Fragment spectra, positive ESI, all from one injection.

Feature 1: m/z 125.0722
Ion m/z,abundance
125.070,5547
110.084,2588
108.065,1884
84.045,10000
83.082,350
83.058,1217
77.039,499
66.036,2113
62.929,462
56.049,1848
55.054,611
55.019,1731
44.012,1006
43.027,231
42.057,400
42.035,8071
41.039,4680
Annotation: Fragments with one fitting formula: 84.045 C4H6NO+, 56.049 C3H6N+, 55.054 C4H7+, 42.035 C2H4N+, 41.039 C3H5+. Retention 114.3 min.

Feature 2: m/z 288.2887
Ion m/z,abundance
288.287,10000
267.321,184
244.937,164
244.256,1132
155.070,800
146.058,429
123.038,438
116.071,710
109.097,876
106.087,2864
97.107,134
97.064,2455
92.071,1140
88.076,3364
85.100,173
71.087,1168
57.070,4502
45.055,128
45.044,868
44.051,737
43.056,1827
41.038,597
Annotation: Formula candidates: C17H38NO2+ (52% of fragment height). Under C17H38NO2+: main product ions: 106.087 C4H12NO2+, 97.064 C6H9O+, 92.071 C3H10NO2+, 88.076 C4H10NO+, 57.070 C4H9+, 41.038 C3H5+. Retention 114.6 min.

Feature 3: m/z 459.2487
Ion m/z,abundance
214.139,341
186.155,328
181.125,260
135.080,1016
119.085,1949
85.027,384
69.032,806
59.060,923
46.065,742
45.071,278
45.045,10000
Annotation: Fragments with one fitting formula: 119.085 C9H11+, 59.060 C2H7N2+, 46.065 C2H8N+. Retention 114.3 min.

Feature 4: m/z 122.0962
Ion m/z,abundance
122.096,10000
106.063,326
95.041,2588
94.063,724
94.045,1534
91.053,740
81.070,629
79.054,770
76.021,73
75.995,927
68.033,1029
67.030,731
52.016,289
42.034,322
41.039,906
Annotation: C8H12N+; most likely C8H11N as [M+H]+. No structure assigned. Retention 114.3 min.

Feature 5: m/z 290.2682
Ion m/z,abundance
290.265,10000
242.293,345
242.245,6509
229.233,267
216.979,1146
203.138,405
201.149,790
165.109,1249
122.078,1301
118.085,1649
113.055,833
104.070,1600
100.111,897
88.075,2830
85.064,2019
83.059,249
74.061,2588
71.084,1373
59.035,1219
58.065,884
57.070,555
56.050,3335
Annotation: Fragments with one fitting formula: 118.085 C5H12NO2+, 104.070 C4H10NO2+, 100.111 C6H14N+, 88.075 C4H10NO+, 58.065 C3H8N+, 57.070 C4H9+, 56.050 C3H6N+. Retention 114.4 min.

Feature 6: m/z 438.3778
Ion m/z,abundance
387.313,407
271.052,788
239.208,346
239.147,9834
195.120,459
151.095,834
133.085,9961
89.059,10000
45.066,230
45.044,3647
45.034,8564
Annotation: [M+NH4]+ of C23H48O6; a weak lead is 2-[2-[2-[2-(2-tridecoxyethoxy)ethoxy]ethoxy]ethoxy]ethanol, CCCCCCCCCCCCCOCCOCCOCCOCCOCCO or something close to it. Class: Organooxygen compounds. Retention 114.4 min.
Ranked candidates for C23H48O6 [M+NH4]+: 2-[2-[2-[2-(2-tridecoxyethoxy)ethoxy]ethoxy]ethoxy]ethanol, CCCCCCCCCCCCCOCCOCCOCCOCCOCCO: 19%; CCCCCCCCCCCC(C)OCCOCCOCCOCCOCCO (in silico): 5%; not listed: 76%
Fragment ions: 45.034: C2H5O+; 151.095: C6H15O4+; 239.147: C10H23O6+ (loss of C13H29N)

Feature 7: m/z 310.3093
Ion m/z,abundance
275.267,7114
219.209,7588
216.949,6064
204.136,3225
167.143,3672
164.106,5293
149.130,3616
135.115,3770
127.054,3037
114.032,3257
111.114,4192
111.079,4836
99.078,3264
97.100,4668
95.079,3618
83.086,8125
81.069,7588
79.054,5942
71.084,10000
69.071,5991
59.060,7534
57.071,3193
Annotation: Best ion formula, uncertain: C20H40NO+. Some main peaks are unassigned, so the spectrum may be mixed. Retention 114.3 min.

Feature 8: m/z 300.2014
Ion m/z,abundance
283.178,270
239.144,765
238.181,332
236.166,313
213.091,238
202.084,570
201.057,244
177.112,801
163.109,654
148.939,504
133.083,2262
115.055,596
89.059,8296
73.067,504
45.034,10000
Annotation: Best ion formula, uncertain: C12H30NO7+. Another ion of the same compound would help confirm this. Retention 114.4 min.

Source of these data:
Source: Homo sapiens
Acquired on: 6545 Q-TOF LC/MS
Project: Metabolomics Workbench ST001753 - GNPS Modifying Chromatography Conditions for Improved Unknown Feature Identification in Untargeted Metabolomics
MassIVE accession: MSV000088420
